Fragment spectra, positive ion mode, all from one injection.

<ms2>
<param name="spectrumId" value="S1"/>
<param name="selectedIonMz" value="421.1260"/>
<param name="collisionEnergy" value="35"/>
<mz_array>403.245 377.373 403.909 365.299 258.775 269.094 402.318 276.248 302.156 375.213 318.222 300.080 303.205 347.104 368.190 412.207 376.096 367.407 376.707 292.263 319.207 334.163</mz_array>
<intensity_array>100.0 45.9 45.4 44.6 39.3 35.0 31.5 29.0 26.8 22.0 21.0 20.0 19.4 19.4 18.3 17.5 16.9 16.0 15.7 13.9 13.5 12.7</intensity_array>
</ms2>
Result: Ion formula probably C22H22NaO7+. Some main peaks are unassigned, so the spectrum may be mixed. Elutes at 31.8 min.

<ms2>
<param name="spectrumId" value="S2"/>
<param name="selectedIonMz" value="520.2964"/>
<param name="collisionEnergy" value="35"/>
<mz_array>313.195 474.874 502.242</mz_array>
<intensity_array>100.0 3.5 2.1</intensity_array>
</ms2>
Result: Ranked ion formulas (unconfirmed): C34H38N3O2+ 0.10. The spectrum may be mixed. Elutes at 31.9 min.

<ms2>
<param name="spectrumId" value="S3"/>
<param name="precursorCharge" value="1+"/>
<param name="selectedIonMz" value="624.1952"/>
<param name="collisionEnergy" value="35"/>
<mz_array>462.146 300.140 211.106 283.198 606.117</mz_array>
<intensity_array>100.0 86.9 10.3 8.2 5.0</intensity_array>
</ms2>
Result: Ranked ion formulas (unconfirmed): C32H31N3NaO9+ 0.11. Elutes at 32.2 min.

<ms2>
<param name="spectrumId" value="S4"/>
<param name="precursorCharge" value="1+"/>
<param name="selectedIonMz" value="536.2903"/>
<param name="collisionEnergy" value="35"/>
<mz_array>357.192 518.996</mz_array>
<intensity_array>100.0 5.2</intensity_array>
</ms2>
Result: Ranked ion formulas (unconfirmed): C21H46NO14+ 0.40. Elutes at 33.2 min.

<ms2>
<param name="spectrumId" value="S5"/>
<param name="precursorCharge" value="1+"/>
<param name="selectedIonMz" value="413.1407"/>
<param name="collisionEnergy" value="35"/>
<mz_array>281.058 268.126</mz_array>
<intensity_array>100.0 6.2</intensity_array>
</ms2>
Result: Ion formula probably C15H21N6O8+. This scan alone may not settle the call. Elutes at 33.3 min.

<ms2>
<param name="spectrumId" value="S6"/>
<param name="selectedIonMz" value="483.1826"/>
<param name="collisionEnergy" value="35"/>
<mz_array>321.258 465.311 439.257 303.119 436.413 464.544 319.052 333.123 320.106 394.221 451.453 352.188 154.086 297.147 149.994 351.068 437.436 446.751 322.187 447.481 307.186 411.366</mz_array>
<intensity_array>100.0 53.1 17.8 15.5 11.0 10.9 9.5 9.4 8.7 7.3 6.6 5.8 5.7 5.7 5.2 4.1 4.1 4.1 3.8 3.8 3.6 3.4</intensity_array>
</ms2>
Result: Losses from the precursor: C6H12O6 to 303.119. Elutes at 33.8 min.

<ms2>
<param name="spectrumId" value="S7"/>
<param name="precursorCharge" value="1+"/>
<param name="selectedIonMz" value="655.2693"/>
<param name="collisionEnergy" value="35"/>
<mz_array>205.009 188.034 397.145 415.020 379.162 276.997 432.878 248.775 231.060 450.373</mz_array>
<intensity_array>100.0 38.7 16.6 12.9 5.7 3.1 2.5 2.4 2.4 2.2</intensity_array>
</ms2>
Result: Unknown. Elutes at 34.4 min.

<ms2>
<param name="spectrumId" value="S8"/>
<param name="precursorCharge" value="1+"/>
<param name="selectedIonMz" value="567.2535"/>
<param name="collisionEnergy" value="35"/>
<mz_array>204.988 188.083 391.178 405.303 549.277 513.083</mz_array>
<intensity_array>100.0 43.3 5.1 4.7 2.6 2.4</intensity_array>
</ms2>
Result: Ranked ion formulas (unconfirmed): C23H43N4O8S2+ 0.12. Elutes at 34.5 min.

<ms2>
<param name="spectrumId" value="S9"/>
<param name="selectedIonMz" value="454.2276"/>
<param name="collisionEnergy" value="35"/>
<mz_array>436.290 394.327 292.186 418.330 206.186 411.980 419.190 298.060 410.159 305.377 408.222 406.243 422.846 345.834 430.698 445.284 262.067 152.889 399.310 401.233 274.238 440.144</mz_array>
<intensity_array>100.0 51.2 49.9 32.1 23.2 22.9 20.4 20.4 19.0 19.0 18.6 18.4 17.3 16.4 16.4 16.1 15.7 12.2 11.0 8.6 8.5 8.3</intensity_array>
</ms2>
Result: Losses from the precursor: H2O + NH3 to 419.190, CH2O2 to 408.222. Elutes at 34.9 min.

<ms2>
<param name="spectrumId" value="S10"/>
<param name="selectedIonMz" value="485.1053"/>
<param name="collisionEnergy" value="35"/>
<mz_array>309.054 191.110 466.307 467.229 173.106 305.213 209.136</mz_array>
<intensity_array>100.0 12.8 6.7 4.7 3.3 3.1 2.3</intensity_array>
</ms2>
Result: Ranked ion formulas (unconfirmed): C28H21O6S+ 0.49. Elutes at 35.0 min.

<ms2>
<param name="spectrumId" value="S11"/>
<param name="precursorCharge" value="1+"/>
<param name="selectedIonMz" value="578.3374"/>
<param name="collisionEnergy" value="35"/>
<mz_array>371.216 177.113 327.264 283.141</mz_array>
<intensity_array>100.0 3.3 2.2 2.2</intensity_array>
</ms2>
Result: Unassigned. Elutes at 35.3 min.

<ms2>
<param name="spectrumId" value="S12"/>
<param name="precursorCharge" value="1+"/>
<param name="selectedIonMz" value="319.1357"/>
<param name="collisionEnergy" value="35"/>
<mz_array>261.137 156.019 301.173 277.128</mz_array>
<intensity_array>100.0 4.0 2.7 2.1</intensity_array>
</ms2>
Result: Ion formula probably C12H24NaO8+. Some main peaks are unassigned, so the spectrum may be mixed. Elutes at 35.4 min.

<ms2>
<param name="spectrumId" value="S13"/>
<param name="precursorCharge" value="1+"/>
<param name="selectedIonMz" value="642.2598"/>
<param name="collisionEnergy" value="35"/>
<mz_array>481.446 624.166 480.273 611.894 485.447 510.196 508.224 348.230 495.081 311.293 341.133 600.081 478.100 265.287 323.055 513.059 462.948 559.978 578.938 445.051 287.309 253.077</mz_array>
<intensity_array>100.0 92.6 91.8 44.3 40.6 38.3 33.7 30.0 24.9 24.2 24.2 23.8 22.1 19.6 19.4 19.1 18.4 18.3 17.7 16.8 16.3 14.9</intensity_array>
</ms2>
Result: Ion formula probably C26H44NO17+. Some main peaks are unassigned, so the spectrum may be mixed. Elutes at 35.8 min.

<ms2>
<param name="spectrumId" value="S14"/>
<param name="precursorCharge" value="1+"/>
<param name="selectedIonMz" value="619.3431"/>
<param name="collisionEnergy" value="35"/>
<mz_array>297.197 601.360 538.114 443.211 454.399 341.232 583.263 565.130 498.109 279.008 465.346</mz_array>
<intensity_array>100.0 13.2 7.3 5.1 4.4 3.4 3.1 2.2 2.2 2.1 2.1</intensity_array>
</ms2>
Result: Ranked ion formulas (unconfirmed): C29H51N2O12+ 0.26. Elutes at 36.5 min.

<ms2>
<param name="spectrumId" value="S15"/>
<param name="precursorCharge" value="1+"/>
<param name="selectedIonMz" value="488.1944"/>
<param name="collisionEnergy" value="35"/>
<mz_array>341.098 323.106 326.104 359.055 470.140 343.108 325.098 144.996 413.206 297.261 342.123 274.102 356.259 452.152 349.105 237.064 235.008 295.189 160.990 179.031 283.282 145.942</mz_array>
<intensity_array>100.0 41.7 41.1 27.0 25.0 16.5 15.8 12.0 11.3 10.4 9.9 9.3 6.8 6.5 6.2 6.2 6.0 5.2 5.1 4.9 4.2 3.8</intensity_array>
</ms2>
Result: No annotation. Elutes at 37.2 min.

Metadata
Listed for the study as a whole: Petroselinum crispum, blank sample
Instrument: LTQ-FT (Thermo Fisher Scientific)
Run details: treatment: greenhouse grown; cultivar: Paramount; tissue: shoot; organism: Petroselinum crispum
Dataset: LC-MS analysis of parsley
